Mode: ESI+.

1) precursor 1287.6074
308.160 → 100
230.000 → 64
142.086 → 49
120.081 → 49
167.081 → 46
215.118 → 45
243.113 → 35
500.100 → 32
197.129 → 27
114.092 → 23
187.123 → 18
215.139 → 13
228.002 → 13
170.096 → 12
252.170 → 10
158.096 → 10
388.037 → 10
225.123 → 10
Low-mass fragments fit 170.096 C12H12N+, 167.081 C8H11N2O2+, 142.086 C7H12NO2+, 120.081 C8H10N+, 114.092 C6H12NO+. Often a marker: 120.081 (phenylalanine immonium); isomers are possible. Retention 10.7 min.

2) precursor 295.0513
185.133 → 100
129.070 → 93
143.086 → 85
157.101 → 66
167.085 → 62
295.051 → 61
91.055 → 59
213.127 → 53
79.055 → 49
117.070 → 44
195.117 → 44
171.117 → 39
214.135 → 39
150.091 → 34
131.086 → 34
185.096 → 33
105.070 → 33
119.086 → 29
Low-mass fragments fit 129.070 C10H9+, 91.055 C7H7+, 79.055 C6H7+. Often a marker: 91.055 (benzyl or tropylium); isomers are possible. Retention 10.7 min.

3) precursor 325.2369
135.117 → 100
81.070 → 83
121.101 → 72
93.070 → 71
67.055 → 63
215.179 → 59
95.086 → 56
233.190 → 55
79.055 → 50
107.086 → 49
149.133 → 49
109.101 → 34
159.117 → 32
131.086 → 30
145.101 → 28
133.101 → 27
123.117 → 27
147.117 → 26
Probably MG 16:3, C19H32O4, as [M+H]+. (p = 0.86). Retention 10.8 min.
Peak formulas, by exact mass: 67.055 C5H7+; 79.055 C6H7+; 81.070 C6H9+; 93.070 C7H9+; 95.086 C7H11+; 107.086 C8H11+; 109.101 C8H13+; 121.101 C9H13+; 123.117 C9H15+; 131.086 C10H11+; 133.101 C10H13+; 135.117 C10H15+; 145.101 C11H13+; 147.117 C11H15+; 149.133 C11H17+; 159.117 C12H15+; 215.179 C16H23+; 233.190 C16H25O+ loss of C3H8O3

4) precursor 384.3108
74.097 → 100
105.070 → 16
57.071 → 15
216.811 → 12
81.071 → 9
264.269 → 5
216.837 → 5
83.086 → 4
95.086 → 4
Ion formula probably C22H42NO4+. (p = 0.84). Retention 11.0 min.
Peak formulas, by exact mass: 57.071 C4H9+; 74.097 C4H12N+; 81.071 C6H9+; 83.086 C6H11+; 95.086 C7H11+; 105.070 C8H9+; 264.269 C18H34N+

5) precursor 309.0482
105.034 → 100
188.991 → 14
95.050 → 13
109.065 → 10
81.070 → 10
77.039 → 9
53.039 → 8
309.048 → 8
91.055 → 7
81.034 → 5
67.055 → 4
Formula candidates: C15H18BrO2+ 0.69. If C15H18BrO2+: fragments: 188.991 C7H10BrO+, 109.065 C7H9O+, 105.034 C7H5O+, 95.050 C6H7O+, 91.055 C7H7+, 81.070 C6H9+, 81.034 C5H5O+, 77.039 C6H5+, 67.055 C5H7+, 53.039 C4H5+. Retention 10.7 min.

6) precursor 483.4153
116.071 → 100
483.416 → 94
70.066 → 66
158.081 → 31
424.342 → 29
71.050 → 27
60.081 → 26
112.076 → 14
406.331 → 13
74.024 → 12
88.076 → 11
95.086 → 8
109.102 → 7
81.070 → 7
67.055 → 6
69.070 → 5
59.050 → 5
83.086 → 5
Neutral losses: C3H9N to 424.342. Low-mass fragments fit 116.071 C5H10NO2+, 112.076 C6H10NO+, 109.102 C8H13+, 95.086 C7H11+, 88.076 C4H10NO+, 81.070 C6H9+, 74.024 C2H4NO2+, 71.050 C4H7O+, 70.066 C4H8N+, 69.070 C5H9+, 67.055 C5H7+. Often a marker: 70.066 (proline immonium); isomers are possible. Retention 10.9 min.

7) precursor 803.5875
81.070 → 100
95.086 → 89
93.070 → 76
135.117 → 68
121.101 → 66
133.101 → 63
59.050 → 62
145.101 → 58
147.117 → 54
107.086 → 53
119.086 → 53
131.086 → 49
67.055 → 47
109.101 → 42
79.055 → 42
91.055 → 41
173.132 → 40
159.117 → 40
Ion formula probably C44H83O12+. (p = 0.50). Retention 10.9 min.
Peak formulas, by exact mass: 59.050 C3H7O+; 67.055 C5H7+; 79.055 C6H7+; 81.070 C6H9+; 91.055 C7H7+; 93.070 C7H9+; 95.086 C7H11+; 107.086 C8H11+; 109.101 C8H13+; 119.086 C9H11+; 121.101 C9H13+; 131.086 C10H11+; 133.101 C10H13+; 135.117 C10H15+; 145.101 C11H13+; 147.117 C11H15+; 159.117 C12H15+; 173.132 C13H17+

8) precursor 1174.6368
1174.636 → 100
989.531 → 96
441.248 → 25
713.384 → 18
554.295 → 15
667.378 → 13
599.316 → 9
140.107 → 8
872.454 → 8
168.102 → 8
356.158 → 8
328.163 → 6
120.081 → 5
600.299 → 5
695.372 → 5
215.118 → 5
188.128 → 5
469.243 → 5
Low-mass fragments fit 140.107 C8H14NO+, 120.081 C8H10N+. Retention 10.7 min.

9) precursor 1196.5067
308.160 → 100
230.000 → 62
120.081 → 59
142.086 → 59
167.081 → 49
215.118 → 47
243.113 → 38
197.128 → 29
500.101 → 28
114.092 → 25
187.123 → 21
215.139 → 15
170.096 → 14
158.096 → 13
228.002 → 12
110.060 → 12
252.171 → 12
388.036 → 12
Low-mass fragments fit 167.081 C8H11N2O2+, 158.096 C11H12N+, 142.086 C7H12NO2+, 120.081 C8H10N+, 114.092 C6H12NO+, 110.060 C6H8NO+. Often a marker: 120.081 (phenylalanine immonium); isomers are possible. Retention 10.7 min.

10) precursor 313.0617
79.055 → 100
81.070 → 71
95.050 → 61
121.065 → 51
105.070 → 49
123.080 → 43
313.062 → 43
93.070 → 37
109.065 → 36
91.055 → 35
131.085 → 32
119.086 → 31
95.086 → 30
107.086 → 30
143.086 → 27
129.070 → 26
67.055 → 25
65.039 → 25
Low-mass fragments fit 143.086 C11H11+, 129.070 C10H9+, 121.065 C8H9O+, 109.065 C7H9O+, 107.086 C8H11+, 105.070 C8H9+, 95.086 C7H11+, 95.050 C6H7O+, 93.070 C7H9+, 91.055 C7H7+, 81.070 C6H9+, 79.055 C6H7+, 67.055 C5H7+, 65.039 C5H5+. Often a marker: 91.055 (benzyl or tropylium); isomers are possible. Formula candidates: C13H15Cl2N4O+ 0.36. Retention 10.9 min.

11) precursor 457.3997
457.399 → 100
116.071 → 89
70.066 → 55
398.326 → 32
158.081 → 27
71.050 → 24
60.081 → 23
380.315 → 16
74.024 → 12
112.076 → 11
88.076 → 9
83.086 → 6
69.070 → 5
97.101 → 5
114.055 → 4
Low-mass fragments fit 158.081 C7H12NO3+, 116.071 C5H10NO2+, 112.076 C6H10NO+, 97.101 C7H13+, 88.076 C4H10NO+, 83.086 C6H11+, 74.024 C2H4NO2+, 71.050 C4H7O+, 70.066 C4H8N+, 69.070 C5H9+. Often a marker: 70.066 (proline immonium); isomers are possible. Retention 10.8 min.

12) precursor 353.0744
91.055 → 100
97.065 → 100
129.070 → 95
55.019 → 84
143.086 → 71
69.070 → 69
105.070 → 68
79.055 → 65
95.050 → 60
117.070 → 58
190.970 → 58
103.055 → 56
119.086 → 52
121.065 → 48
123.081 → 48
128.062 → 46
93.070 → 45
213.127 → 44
Low-mass fragments fit 143.086 C11H11+, 129.070 C10H9+, 123.081 C8H11O+, 121.065 C8H9O+, 119.086 C9H11+, 117.070 C9H9+, 105.070 C8H9+, 103.055 C8H7+, 97.065 C6H9O+, 95.050 C6H7O+, 93.070 C7H9+, 91.055 C7H7+, 79.055 C6H7+, 69.070 C5H9+. Often a marker: 91.055 (benzyl or tropylium); isomers are possible. Formula candidates: C22H13N2OS+ 0.20; C16H14N2NaO6+ 0.20. Retention 10.7 min.

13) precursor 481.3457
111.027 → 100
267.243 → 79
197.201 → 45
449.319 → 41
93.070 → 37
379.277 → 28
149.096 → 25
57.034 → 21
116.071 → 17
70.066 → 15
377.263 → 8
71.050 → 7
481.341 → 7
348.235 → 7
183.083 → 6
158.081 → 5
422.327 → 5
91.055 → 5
Low-mass fragments fit 158.081 C7H12NO3+, 149.096 C10H13O+, 116.071 C5H10NO2+, 93.070 C7H9+, 71.050 C4H7O+, 70.066 C4H8N+. Retention 10.7 min.

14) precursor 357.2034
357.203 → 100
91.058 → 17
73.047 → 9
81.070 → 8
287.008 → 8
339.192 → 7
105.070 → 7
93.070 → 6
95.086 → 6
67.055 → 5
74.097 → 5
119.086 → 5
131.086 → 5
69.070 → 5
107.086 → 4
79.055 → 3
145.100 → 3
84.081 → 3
Low-mass fragments fit 131.086 C10H11+, 119.086 C9H11+, 107.086 C8H11+, 105.070 C8H9+, 95.086 C7H11+, 93.070 C7H9+, 84.081 C5H10N+, 81.070 C6H9+, 79.055 C6H7+, 74.097 C4H12N+, 69.070 C5H9+, 67.055 C5H7+. Often a marker: 84.081 (lysine or pipecolate immonium); isomers are possible. Retention 11.0 min.

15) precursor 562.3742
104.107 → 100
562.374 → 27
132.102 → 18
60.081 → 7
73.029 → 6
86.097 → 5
[M+H]+ of C32H51NO7; a weak lead is LDGCC 22:6, CCC=CCC=CCC=CCC=CCC=CCC=CCCC(=O)OCC(O)COC(OCC[N+](C)(C)C)C(=O)[O-] or something close to it. (p = 0.66). Retention 11.0 min.
Ranked candidates for C32H51NO7 [M+H]+: LDGCC 22:6, CCC=CCC=CCC=CCC=CCC=CCC=CCCC(=O)OCC(O)COC(OCC[N+](C)(C)C)C(=O)[O-]: 0.66; CCC=CCC=CCC=CCC=CCC=CCC=CCCC(=O)OC(CO)COC(OCC[N+](C)(C)C)C(=O)[O-] (in silico): 0.03; none of these: 0.31
Peak formulas, by exact mass: 60.081 C3H10N+; 73.029 C3H5O2+; 86.097 C5H12N+; 104.107 C5H14NO+; 132.102 C6H14NO2+; 562.374 precursor

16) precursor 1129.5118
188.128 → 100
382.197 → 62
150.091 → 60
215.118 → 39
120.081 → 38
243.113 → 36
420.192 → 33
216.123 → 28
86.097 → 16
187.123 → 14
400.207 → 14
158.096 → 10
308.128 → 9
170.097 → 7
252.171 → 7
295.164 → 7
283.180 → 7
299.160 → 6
Low-mass fragments fit 170.097 C12H12N+, 158.096 C11H12N+, 150.091 C9H12NO+, 120.081 C8H10N+, 86.097 C5H12N+. Often a marker: 120.081 (phenylalanine immonium), 86.097 (leucine or isoleucine immonium); isomers are possible. Retention 10.8 min.

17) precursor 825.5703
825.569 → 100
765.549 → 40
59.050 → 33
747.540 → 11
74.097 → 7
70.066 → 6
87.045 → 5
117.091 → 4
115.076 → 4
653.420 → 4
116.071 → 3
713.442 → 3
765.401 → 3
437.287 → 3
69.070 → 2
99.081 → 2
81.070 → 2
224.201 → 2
Low-mass fragments fit 117.091 C6H13O2+, 116.071 C5H10NO2+, 115.076 C6H11O2+, 99.081 C6H11O+, 87.045 C4H7O2+, 81.070 C6H9+, 74.097 C4H12N+, 70.066 C4H8N+, 69.070 C5H9+. Often a marker: 70.066 (proline immonium); isomers are possible. Retention 11.0 min.

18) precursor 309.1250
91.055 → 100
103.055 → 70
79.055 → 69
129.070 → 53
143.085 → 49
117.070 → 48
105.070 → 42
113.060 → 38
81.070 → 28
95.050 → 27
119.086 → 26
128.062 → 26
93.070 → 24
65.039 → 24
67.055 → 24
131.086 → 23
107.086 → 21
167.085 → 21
Ion formula probably C18H22KO2+. Another ion of the same compound would help confirm this. (p = 0.90). Retention 10.9 min.
Peak formulas, by exact mass: 65.039 C5H5+; 67.055 C5H7+; 79.055 C6H7+; 81.070 C6H9+; 91.055 C7H7+; 93.070 C7H9+; 95.050 C6H7O+; 103.055 C8H7+; 105.070 C8H9+; 107.086 C8H11+; 113.060 C6H9O2+; 117.070 C9H9+; 119.086 C9H11+; 128.062 C10H8+•; 129.070 C10H9+; 131.086 C10H11+; 143.085 C11H11+; 167.085 C13H11+

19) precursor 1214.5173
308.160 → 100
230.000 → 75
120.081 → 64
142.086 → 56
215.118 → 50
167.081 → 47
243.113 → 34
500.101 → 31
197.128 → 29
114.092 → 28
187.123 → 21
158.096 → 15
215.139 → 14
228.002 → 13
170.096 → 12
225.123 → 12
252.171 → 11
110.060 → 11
Low-mass fragments fit 170.096 C12H12N+, 167.081 C8H11N2O2+, 158.096 C11H12N+, 142.086 C7H12NO2+, 120.081 C8H10N+, 114.092 C6H12NO+, 110.060 C6H8NO+. Often a marker: 120.081 (phenylalanine immonium); isomers are possible. Retention 10.7 min.

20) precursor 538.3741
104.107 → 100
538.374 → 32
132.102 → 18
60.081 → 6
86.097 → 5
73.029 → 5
Formula candidates: C30H52NO7+ 0.65. The first would be C30H51NO7 as [M+H]+. If C30H52NO7+: main product ions: 132.102 C6H14NO2+, 104.107 C5H14NO+, 86.097 C5H12N+, 73.029 C3H5O2+, 60.081 C3H10N+. Retention 11.0 min.

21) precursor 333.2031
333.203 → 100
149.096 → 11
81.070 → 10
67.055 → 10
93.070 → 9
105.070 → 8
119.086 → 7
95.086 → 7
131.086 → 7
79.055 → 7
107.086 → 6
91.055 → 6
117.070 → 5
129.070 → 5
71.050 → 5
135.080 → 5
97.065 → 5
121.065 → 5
Ion formula probably C18H30NaO4+. This spectrum alone may not be enough to confirm it. (p = 0.67). Retention 10.8 min.
Peak formulas, by exact mass: 67.055 C5H7+; 71.050 C4H7O+; 79.055 C6H7+; 81.070 C6H9+; 91.055 C7H7+; 93.070 C7H9+; 95.086 C7H11+; 97.065 C6H9O+; 105.070 C8H9+; 107.086 C8H11+; 117.070 C9H9+; 119.086 C9H11+; 121.065 C8H9O+; 129.070 C10H9+; 131.086 C10H11+; 135.080 C9H11O+; 149.096 C10H13O+; 333.203 precursor

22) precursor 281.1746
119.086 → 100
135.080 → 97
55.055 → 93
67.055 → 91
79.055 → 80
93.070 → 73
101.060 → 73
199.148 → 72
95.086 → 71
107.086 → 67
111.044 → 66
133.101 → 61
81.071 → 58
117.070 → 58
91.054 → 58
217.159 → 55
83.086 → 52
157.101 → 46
Likely CC1CCCC=CC2CC(O)CC2C(O)C=CC(=O)O1 (C16H24O4, [M+H]+). (p = 0.80). Retention 10.8 min.
Ranked candidates for C16H24O4 [M+H]+: CC1CCCC=CC2CC(O)CC2C(O)C=CC(=O)O1: 0.80; cyclohexadecane-1,2,9,10-tetrone, O=C1CCCCCCC(=O)C(=O)CCCCCCC1=O: 0.06; none of these: 0.14
Peak formulas, by exact mass: 55.055 C4H7+; 67.055 C5H7+; 79.055 C6H7+; 81.071 C6H9+; 83.086 C6H11+; 91.054 C7H7+; 93.070 C7H9+; 95.086 C7H11+; 101.060 C5H9O2+; 107.086 C8H11+; 111.044 C6H7O2+; 117.070 C9H9+; 119.086 C9H11+; 133.101 C10H13+; 135.080 C9H11O+; 199.148 C15H19+ loss of CH6O4; 217.159 C15H21O+ loss of CH2O2 + H2O

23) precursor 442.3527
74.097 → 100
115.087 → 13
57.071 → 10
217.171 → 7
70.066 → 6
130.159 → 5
Ion formula probably C25H48NO5+. (p = 0.64). Retention 11.0 min.
Peak formulas, by exact mass: 57.071 C4H9+; 70.066 C4H8N+; 74.097 C4H12N+; 130.159 C8H20N+

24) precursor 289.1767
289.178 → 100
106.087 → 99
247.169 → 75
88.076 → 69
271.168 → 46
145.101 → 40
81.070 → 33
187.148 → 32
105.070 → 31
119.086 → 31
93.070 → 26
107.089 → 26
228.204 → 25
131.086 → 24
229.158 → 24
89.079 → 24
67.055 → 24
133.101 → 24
Neutral losses: H2O to 271.168. Low-mass fragments fit 133.101 C10H13+, 119.086 C9H11+, 106.087 C4H12NO2+, 105.070 C8H9+, 93.070 C7H9+, 88.076 C4H10NO+, 81.070 C6H9+, 67.055 C5H7+. Retention 10.9 min.

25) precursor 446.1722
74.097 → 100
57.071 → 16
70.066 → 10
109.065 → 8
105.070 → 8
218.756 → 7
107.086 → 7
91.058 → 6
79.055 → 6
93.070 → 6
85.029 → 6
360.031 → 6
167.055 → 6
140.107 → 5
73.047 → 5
Low-mass fragments fit 109.065 C7H9O+, 107.086 C8H11+, 105.070 C8H9+, 93.070 C7H9+, 85.029 C4H5O2+, 79.055 C6H7+, 74.097 C4H12N+. Formula candidates: C23H29NO6P+ 0.14. Retention 10.7 min.

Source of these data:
Species: Rivularia sp.
MS platform: Q Exactive HF
Preparation in this study: Methanol extract or standards injected on Kinetex C18 micro-flow column (150x1 mm) with water/acetonitrile 0.1% formic acid gradient; post-column ammonium acetate make-up and chymotrypsin infusion; Q Exactive HF, positive mode.
Sample metadata: material: cyanobacterial biofilm crude extract
Title: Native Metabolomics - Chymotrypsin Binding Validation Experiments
Keywords: Native Metabolomics, Protease Binder, Protein-Metabolite Interaction
